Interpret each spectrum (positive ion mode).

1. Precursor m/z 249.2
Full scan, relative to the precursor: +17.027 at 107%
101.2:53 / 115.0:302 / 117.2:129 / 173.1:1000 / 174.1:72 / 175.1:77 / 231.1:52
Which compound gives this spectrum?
Tentative composition C13H29O4+. The call may need more than this one scan. Retention 3.8 min. Collision energy 35.

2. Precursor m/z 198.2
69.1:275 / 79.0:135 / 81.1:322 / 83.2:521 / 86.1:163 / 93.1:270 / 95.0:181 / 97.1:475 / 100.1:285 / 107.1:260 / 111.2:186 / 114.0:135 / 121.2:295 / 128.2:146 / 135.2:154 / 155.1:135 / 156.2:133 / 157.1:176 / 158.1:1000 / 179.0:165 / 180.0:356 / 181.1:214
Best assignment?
Tentative composition C12H24NO+. The call may need more than this one scan. Retention 3.8 min. Collision energy 35.

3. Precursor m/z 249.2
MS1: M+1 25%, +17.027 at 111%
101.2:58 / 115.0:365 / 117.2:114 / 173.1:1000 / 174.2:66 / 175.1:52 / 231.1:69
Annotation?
Tentative composition C13H29O4+. The call may need more than this one scan. Retention 3.9 min. Collision energy 35.

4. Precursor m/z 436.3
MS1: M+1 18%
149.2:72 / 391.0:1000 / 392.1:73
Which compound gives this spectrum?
Tentative composition C26H46NO4+. The call may need more than this one scan. Retention 4.0 min. Collision energy 35.

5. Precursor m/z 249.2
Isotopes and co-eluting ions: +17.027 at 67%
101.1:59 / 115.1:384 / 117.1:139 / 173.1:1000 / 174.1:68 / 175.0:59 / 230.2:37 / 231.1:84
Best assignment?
Tentative composition C13H29O4+. The call may need more than this one scan. Retention 4.0 min. Collision energy 35.

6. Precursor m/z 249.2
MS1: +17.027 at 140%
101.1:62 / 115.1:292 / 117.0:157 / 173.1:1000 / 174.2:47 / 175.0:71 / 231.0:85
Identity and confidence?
Tentative composition C13H29O4+. The call may need more than this one scan. Retention 4.0 min. Collision energy 35.

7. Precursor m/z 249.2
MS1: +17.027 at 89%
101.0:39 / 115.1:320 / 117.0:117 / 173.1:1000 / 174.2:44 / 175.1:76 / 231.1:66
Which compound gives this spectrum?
Tentative composition C13H29O4+. The call may need more than this one scan. Retention 4.1 min. Collision energy 35.

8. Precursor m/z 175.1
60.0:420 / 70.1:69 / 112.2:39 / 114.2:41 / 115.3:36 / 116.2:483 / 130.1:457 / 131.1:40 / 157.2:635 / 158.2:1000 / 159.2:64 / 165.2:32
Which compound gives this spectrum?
Tentative composition C6H11N2O4+. The call may need more than this one scan. The spectrum may be mixed. Retention 5.9 min. Collision energy 35.

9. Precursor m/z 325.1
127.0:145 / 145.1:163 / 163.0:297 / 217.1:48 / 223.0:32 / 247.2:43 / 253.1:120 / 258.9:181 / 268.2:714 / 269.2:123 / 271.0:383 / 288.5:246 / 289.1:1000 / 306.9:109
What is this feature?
Tentative composition C12H21O10+. The call may need more than this one scan. The spectrum may be mixed. Retention 6.7 min. Collision energy 35.

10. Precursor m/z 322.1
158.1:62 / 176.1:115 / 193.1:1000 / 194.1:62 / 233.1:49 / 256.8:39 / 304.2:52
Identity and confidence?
Tentative composition C11H20N3O6S+. The call may need more than this one scan. The spectrum may be mixed. Retention 11.4 min. Collision energy 35.

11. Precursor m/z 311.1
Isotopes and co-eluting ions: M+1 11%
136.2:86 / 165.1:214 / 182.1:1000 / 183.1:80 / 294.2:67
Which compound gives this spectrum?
Tentatively Glutamyltyrosine, NC(CCC(=O)NC(Cc1ccc(O)cc1)C(=O)O)C(=O)O (C14H18N2O6, [M+H]+). The call may need more than this one scan. Retention 13.8 min. Collision energy 35.
Ranked candidates for C14H18N2O6 [M+H]+: 63% Glutamyltyrosine, NC(CCC(=O)NC(Cc1ccc(O)cc1)C(=O)O)C(=O)O; 37% something else

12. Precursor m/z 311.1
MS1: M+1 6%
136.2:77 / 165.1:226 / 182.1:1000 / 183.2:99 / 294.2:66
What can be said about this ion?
Tentative composition C14H19N2O6+. The call may need more than this one scan. Retention 13.9 min. Collision energy 35.

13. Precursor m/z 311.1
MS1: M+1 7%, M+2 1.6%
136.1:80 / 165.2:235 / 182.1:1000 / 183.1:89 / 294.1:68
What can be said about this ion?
Tentatively Glutamyltyrosine, NC(CCC(=O)NC(Cc1ccc(O)cc1)C(=O)O)C(=O)O (C14H18N2O6, [M+H]+). The call may need more than this one scan. Retention 13.9 min. Collision energy 35.
Ranked candidates for C14H18N2O6 [M+H]+: 63% Glutamyltyrosine, NC(CCC(=O)NC(Cc1ccc(O)cc1)C(=O)O)C(=O)O; 37% something else

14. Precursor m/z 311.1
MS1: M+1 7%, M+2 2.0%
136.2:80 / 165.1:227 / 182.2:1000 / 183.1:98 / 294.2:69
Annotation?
Tentative composition C14H19N2O6+. The call may need more than this one scan. Retention 13.9 min. Collision energy 35.

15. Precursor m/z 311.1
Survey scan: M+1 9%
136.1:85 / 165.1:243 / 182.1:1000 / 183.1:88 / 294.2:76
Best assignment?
Tentative composition C14H19N2O6+. The call may need more than this one scan. Retention 14.0 min. Collision energy 35.

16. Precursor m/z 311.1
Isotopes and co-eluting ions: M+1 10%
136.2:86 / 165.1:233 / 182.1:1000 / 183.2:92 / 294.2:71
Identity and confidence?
Tentative composition C14H19N2O6+. The call may need more than this one scan. Retention 14.0 min. Collision energy 35.

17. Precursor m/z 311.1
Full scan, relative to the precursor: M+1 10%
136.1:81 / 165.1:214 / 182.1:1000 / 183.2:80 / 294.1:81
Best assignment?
Tentatively Glutamyltyrosine, NC(CCC(=O)NC(Cc1ccc(O)cc1)C(=O)O)C(=O)O (C14H18N2O6, [M+H]+). The call may need more than this one scan. Retention 14.1 min. Collision energy 35.
Ranked candidates for C14H18N2O6 [M+H]+: 64% Glutamyltyrosine, NC(CCC(=O)NC(Cc1ccc(O)cc1)C(=O)O)C(=O)O; 36% something else

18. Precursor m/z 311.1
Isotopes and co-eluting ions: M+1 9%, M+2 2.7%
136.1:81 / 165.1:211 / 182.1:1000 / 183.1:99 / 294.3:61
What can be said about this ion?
Tentative composition C14H19N2O6+. The call may need more than this one scan. Retention 14.1 min. Collision energy 35.

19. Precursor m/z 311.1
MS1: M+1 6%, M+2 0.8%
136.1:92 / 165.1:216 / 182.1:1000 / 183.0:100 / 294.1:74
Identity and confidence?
Tentatively Glutamyltyrosine, NC(CCC(=O)NC(Cc1ccc(O)cc1)C(=O)O)C(=O)O (C14H18N2O6, [M+H]+). The call may need more than this one scan. Retention 14.2 min. Collision energy 35.
Ranked candidates for C14H18N2O6 [M+H]+: 62% Glutamyltyrosine, NC(CCC(=O)NC(Cc1ccc(O)cc1)C(=O)O)C(=O)O; 38% something else

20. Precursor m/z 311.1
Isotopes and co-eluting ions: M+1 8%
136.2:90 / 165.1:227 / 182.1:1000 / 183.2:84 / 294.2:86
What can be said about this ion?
Tentative composition C14H19N2O6+. The call may need more than this one scan. Retention 14.2 min. Collision energy 35.

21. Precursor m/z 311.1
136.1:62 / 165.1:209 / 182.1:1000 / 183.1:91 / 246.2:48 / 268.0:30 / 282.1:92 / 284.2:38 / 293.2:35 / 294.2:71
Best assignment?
Tentative composition C14H19N2O6+. The call may need more than this one scan. Retention 14.3 min. Collision energy 35.
Ranked candidates for C14H18N2O6 [M+H]+: 53% Glutamyltyrosine, NC(CCC(=O)NC(Cc1ccc(O)cc1)C(=O)O)C(=O)O; 47% something else

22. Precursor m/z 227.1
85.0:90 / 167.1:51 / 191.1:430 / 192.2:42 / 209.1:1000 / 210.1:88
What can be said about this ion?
Tentative composition C12H19O4+. The call may need more than this one scan. Retention 17.8 min. Collision energy 35.

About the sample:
Study organism: Glycine max
MS platform: LTQ-FT (Thermo Fisher Scientific)
Sample metadata: organism: Glycine max; cultivar: Koitozairai; tissue: green seed
Project: Comparison of seed metabolites among soybean varieties
Accession: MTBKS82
